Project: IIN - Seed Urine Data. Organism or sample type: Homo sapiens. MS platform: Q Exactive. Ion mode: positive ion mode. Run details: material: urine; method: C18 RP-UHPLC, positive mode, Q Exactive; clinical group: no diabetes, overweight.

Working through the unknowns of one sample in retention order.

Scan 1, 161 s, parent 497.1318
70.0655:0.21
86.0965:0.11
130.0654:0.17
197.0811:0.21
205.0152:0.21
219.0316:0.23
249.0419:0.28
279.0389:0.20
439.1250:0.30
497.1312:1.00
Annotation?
Small ions: 130.0654 C9H8N+, 86.0965 C5H12N+, 70.0655 C4H8N+. No formula scored well. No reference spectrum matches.

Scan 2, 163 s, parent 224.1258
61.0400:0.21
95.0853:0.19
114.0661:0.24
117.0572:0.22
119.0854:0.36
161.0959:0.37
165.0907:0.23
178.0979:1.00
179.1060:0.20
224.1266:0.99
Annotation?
Ion formula C10H19NNaO3+; adduct and structure open. This ion alone may not settle the call.

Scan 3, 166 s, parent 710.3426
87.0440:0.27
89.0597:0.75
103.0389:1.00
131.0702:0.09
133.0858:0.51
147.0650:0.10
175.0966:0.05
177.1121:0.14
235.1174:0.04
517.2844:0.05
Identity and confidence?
Tentative formulas, best first: C28H56NO19+ (score 0.55, explains 97%). Assuming C28H56NO19+: fragments: 517.2844 C22H45O13+, 235.1174 C10H19O6+, 177.1121 C8H17O4+, 175.0966 C8H15O4+, 147.0650 C6H11O4+, 133.0858 C6H13O3+, 131.0702 C6H11O3+, 103.0389 C4H7O3+, 89.0597 C4H9O2+, 87.0440 C4H7O2+. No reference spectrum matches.

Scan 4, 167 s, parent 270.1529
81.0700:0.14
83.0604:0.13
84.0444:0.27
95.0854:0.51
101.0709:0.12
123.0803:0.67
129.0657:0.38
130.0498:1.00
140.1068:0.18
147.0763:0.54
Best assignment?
Likely formula C13H20N2O4 ([M+H]+, ion C13H21N2O4+). What was isolated is the M+1 isotope of that ion. (p = 0.84)

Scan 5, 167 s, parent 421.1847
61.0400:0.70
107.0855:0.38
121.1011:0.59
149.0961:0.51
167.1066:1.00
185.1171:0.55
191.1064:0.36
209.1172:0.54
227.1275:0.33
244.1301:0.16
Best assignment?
Small ions: 149.0961 C10H13O+, 121.1011 C9H13+, 107.0855 C8H11+. No formula scored well. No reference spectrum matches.

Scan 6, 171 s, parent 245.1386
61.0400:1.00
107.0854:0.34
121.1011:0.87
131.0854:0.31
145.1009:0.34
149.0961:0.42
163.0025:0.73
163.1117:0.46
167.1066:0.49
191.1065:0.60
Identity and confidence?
Losses from the precursor: 3 H2O to 191.1065. Small ions: 121.1011 C9H13+, 107.0854 C8H11+. No formula scored well. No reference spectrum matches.

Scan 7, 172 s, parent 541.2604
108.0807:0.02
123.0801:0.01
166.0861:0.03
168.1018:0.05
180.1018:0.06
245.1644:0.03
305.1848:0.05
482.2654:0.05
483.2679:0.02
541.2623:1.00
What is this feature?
Ion formula probably C22H46KO12+. This ion alone may not settle the call.

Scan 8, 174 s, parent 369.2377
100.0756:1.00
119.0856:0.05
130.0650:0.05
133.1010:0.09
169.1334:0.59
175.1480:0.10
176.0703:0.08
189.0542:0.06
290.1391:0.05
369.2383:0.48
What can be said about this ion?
Ion formula probably C19H33N2O5+. (p = 0.90).
Peak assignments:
- 100.0756 = C5H10NO+
- 119.0856 = C9H11+
- 130.0650 = C9H8N+
- 133.1010 = C10H13+
- 169.1334 = C9H17N2O+
- 175.1480 = C13H19+
- 176.0703 = C10H10NO2+
- 189.0542 = C11H9O3+
- 369.2383 = C19H33N2O5+ precursor

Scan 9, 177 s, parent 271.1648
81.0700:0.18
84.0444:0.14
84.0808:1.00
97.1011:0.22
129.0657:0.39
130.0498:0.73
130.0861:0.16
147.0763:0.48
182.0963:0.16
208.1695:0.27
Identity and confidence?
A weak lead: FA 8:1 amide of glutamine, C13H22N2O4, [M+H]+. (p = 0.58).
Peak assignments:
- 81.0700 = C6H9+
- 84.0444 = C4H6NO+
- 84.0808 = C5H10N+
- 97.1011 = C7H13+
- 129.0657 = C5H9N2O2+
- 130.0498 = C5H8NO3+
- 130.0861 = C6H12NO2+
- 147.0763 = C5H11N2O3+
- 182.0963 = C13H12N+ loss of H11NO4

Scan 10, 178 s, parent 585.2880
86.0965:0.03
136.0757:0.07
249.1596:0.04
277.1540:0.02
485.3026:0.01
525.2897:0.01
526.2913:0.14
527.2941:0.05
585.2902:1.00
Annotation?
Small ions: 136.0757 C8H10NO+, 86.0965 C5H12N+. No formula scored well. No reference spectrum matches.

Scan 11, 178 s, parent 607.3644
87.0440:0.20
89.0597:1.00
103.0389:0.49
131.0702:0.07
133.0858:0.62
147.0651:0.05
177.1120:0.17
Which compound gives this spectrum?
Likely formula C25H51NO14 ([M+NH4]+, ion C25H55N2O14+). (p = 0.78).
Ranked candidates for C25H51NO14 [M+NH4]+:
- NC(=O)OCCOCCOCCOCCOCCOCCOCCOCCOCCOCCOCCOCCO (in silico) (0.16)
- something else (0.84)
Peak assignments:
- 87.0440 = C4H7O2+
- 89.0597 = C4H9O2+
- 103.0389 = C4H7O3+
- 131.0702 = C6H11O3+
- 133.0858 = C6H13O3+
- 147.0651 = C6H11O4+
- 177.1120 = C8H17O4+

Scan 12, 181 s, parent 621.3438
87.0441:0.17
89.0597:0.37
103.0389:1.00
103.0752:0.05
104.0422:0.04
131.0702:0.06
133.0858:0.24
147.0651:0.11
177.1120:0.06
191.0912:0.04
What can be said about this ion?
Small ions: 133.0858 C6H13O3+, 131.0702 C6H11O3+, 103.0752 C5H11O2+, 103.0389 C4H7O3+, 89.0597 C4H9O2+, 87.0441 C4H7O2+. Tentative formulas, best first: C37H49O8+ (score 0.10, explains 96%). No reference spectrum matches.

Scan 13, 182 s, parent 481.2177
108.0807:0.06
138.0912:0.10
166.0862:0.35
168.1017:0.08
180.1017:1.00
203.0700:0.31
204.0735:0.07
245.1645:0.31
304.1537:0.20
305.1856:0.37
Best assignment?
Losses from the precursor: C6H8O6 to 305.1856. Small ions: 138.0912 C8H12NO+, 108.0807 C7H10N+. Tentative formulas, best first: C23H33N2O9+ (score 0.43, explains 91%). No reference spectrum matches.

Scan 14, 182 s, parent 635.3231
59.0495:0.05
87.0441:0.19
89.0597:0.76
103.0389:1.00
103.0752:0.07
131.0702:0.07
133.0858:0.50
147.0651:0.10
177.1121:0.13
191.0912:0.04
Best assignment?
Small ions: 133.0858 C6H13O3+, 131.0702 C6H11O3+, 103.0752 C5H11O2+, 103.0389 C4H7O3+, 89.0597 C4H9O2+, 87.0441 C4H7O2+, 59.0495 C3H7O+. Tentative formulas, best first: C25H51N2O16+ (score 0.20, explains 97%); C37H47O9+ (score 0.10, explains 97%). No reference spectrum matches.

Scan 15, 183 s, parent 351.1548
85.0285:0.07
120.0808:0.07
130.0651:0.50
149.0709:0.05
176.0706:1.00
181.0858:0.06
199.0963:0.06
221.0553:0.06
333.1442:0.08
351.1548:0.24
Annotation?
Ion formula probably C17H23N2O6+. A better scan would help confirm this. (p = 0.82).
Peak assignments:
- 85.0285 = C4H5O2+
- 120.0808 = C8H10N+
- 130.0651 = C9H8N+
- 149.0709 = C8H9N2O+
- 176.0706 = C10H10NO2+
- 181.0858 = C10H13O3+
- 199.0963 = C10H15O4+
- 221.0553 = C10H9N2O4+
- 333.1442 = C17H21N2O5+ loss of H2O
- 351.1548 = C17H23N2O6+ precursor

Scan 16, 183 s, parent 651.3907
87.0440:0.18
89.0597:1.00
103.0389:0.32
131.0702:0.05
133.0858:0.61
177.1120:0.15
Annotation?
Small ions: 133.0858 C6H13O3+, 131.0702 C6H11O3+, 103.0389 C4H7O3+, 89.0597 C4H9O2+, 87.0440 C4H7O2+. Tentative formulas, best first: C39H55O8+ (score 0.09, explains 91%). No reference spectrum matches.

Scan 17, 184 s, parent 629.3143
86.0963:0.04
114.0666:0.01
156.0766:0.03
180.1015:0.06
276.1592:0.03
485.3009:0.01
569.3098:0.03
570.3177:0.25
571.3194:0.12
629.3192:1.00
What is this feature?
Small ions: 156.0766 C6H10N3O2+, 86.0963 C5H12N+. No formula scored well. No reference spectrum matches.

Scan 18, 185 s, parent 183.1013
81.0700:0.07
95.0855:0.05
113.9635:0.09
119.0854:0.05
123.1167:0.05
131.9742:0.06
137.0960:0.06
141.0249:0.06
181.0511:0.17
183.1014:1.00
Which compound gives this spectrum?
Likely formula C10H14O3 ([M+H]+, ion C10H15O3+).

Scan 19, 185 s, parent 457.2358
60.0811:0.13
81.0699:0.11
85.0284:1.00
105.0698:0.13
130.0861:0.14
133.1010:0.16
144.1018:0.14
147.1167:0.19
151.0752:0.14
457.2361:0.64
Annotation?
Ion formula probably C22H37N2O6S+. (p = 0.58).
Peak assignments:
- 60.0811 = C3H10N+
- 81.0699 = C6H9+
- 85.0284 = C4H5O2+
- 105.0698 = C8H9+
- 130.0861 = C6H12NO2+
- 133.1010 = C10H13+
- 144.1018 = C7H14NO2+
- 147.1167 = C11H15+
- 151.0752 = C9H11O2+
- 457.2361 = C22H37N2O6S+ precursor

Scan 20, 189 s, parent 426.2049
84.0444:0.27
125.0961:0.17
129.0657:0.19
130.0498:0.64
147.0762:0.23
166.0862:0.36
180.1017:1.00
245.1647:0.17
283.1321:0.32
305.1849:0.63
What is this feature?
Small ions: 147.0762 C5H11N2O3+, 130.0498 C5H8NO3+, 129.0657 C5H9N2O2+, 125.0961 C8H13O+, 84.0444 C4H6NO+. Tentative formulas, best first: C20H32N3O5S+ (score 0.29, explains 94%). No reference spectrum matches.

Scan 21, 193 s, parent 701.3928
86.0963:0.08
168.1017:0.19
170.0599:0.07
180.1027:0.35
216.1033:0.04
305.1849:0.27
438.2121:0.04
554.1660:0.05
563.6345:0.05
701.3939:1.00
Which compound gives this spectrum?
Small ions: 86.0963 C5H12N+. No formula scored well. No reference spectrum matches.

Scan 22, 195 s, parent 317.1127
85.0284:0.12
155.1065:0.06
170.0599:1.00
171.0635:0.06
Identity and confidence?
Likely formula C16H16N2O5 ([M+H]+, ion C16H17N2O5+). (p = 0.89).
Ranked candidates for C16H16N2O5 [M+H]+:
- O=C(O)CCC(NC(=O)C=Cc1c[nH]c2ccccc12)C(=O)O (in silico) (0.12)
- O=C(O)CCC(NC(=O)C=Cc1cc2ccccc2[nH]1)C(=O)O (in silico) (0.05)
- something else (0.83)
Peak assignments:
- 85.0284 = C4H5O2+
- 170.0599 = C11H8NO+

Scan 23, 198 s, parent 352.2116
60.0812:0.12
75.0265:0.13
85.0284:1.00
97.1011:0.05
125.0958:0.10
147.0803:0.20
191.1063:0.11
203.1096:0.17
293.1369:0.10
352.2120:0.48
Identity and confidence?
Likely formula C19H29NO5 ([M+H]+, ion C19H30NO5+). (p = 0.79).
Peak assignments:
- 60.0812 = C3H10N+
- 85.0284 = C4H5O2+
- 97.1011 = C7H13+
- 125.0958 = C8H13O+
- 147.0803 = C10H11O+
- 191.1063 = C12H15O2+
- 352.2120 = C19H30NO5+ precursor

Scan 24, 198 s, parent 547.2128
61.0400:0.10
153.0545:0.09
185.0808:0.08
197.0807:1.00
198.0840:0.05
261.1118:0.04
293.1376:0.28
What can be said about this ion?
Small ions: 153.0545 C8H9O3+. Tentative formulas, best first: C23H35N2O13+ (score 0.50, explains 100%). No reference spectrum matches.

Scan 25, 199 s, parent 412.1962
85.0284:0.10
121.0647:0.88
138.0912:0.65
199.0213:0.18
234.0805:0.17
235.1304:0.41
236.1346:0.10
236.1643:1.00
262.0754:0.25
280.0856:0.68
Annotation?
Likely formula C20H29NO8 ([M+H]+, ion C20H30NO8+). (p = 0.82).
Ranked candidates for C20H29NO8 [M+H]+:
- CCCCCC(=O)NCCc1ccc(OC2OC(C(=O)O)C(O)C(O)C2O)cc1 (in silico) (0.11)
- something else (0.89)
Peak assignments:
- 85.0284 = C4H5O2+
- 121.0647 = C8H9O+
- 138.0912 = C8H12NO+
- 236.1643 = C14H22NO2+

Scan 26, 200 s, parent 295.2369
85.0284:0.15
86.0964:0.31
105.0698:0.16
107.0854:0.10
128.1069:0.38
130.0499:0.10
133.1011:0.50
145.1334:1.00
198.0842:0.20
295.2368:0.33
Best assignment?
Ion formula probably C17H31N2O2+. (p = 0.58).
Peak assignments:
- 85.0284 = C4H5O2+
- 86.0964 = C5H12N+
- 105.0698 = C8H9+
- 107.0854 = C8H11+
- 128.1069 = C7H14NO+
- 133.1011 = C10H13+
- 145.1334 = C7H17N2O+
- 295.2368 = C17H31N2O2+ precursor

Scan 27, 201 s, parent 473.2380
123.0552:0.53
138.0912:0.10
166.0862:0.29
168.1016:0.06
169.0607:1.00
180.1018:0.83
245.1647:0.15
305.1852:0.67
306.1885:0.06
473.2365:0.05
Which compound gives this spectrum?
Small ions: 169.0607 C7H9N2O3+, 138.0912 C8H12NO+, 123.0552 C6H7N2O+. No formula scored well. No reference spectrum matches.

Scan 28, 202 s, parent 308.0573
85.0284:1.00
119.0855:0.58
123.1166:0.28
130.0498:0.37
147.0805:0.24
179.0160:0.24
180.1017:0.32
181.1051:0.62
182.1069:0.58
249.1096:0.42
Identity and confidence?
Losses from the precursor: C5H7NO3 to 179.0160. Small ions: 130.0498 C5H8NO3+, 119.0855 C9H11+, 85.0284 C4H5O2+. No formula scored well. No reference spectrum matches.

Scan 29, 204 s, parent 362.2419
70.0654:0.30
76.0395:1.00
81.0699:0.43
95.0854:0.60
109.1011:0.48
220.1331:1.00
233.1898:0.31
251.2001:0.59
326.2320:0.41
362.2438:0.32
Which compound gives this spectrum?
Tentative formulas, best first: C20H32N3O3+ (score 0.75, explains 94%). If right, neutral C20H31N3O3, [M+H]+. Assuming C20H32N3O3+: assigned ions: 251.2001 C16H27O2+, 233.1898 C16H25O+, 220.1331 C13H18NO2+, 109.1011 C8H13+, 95.0854 C7H11+, 81.0699 C6H9+, 76.0395 C2H6NO2+, 70.0654 C4H8N+. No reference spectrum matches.

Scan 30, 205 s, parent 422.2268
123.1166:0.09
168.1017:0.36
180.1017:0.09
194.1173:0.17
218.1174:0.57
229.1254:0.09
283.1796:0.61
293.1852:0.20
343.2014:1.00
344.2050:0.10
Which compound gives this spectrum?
Losses from the precursor: C5H7NO3 to 293.1852. Small ions: 123.1166 C9H15+. No formula scored well. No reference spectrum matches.

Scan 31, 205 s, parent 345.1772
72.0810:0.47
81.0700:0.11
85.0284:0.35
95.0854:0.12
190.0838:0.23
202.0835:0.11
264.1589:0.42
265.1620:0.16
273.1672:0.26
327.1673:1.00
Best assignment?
Losses from the precursor: H2O to 327.1673. Tentative formulas, best first: C14H25N4O6+ (score 0.53, explains 96%). If right, neutral C14H24N4O6, [M+H]+. Assuming C14H25N4O6+: fragments: 327.1673 C14H23N4O5+, 95.0854 C7H11+, 85.0284 C4H5O2+, 81.0700 C6H9+, 72.0810 C4H10N+. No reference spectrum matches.

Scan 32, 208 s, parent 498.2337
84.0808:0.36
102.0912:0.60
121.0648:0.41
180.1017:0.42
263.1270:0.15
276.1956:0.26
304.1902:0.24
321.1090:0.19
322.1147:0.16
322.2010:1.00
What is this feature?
Ion formula probably C24H36NO10+. (p = 0.73).
Peak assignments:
- 84.0808 = C5H10N+
- 102.0912 = C5H12NO+
- 121.0648 = C8H9O+
- 180.1017 = C10H14NO2+
- 263.1270 = C15H19O4+
- 276.1956 = C17H26NO2+
- 304.1902 = C18H26NO3+
- 322.2010 = C18H28NO4+

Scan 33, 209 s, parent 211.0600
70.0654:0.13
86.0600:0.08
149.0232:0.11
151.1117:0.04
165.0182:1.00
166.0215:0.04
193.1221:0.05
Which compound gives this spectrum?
Losses from the precursor: C2H6O to 165.0182. No formula scored well. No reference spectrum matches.

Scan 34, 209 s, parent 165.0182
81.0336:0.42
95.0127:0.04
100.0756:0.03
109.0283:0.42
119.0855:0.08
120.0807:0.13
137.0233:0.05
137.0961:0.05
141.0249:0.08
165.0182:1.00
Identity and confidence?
Losses from the precursor: CO to 137.0233. Small ions: 109.0283 C6H5O2+, 95.0127 C5H3O2+. No formula scored well. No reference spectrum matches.
